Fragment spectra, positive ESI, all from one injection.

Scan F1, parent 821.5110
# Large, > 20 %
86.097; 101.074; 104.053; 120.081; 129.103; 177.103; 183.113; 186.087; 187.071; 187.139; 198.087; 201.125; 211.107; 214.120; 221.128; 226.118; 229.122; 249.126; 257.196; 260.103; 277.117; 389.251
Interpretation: Small ions: 129.103 C6H13N2O+, 120.081 C8H10N+, 86.097 C5H12N+. Formula: undetermined. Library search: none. Elutes at 308 s.

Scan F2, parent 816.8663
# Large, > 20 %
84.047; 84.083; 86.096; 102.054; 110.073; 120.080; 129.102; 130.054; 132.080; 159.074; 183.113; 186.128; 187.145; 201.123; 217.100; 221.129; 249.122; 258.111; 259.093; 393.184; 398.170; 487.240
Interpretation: Small ions: 132.080 C9H10N+, 120.080 C8H10N+, 86.096 C5H12N+. Formula: undetermined. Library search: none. Elutes at 296 s.

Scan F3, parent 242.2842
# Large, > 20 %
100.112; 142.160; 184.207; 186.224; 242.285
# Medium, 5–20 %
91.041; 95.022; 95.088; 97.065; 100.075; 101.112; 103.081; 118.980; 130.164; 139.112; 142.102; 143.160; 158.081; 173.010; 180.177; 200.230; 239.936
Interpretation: The ion is C16H36N+. Elutes at 278 s.

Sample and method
Species named by the depositors: Rattus norvegicus
Mass spectrometer: maXis
Method: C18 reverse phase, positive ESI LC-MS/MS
Tags: Metabolomics
MassIVE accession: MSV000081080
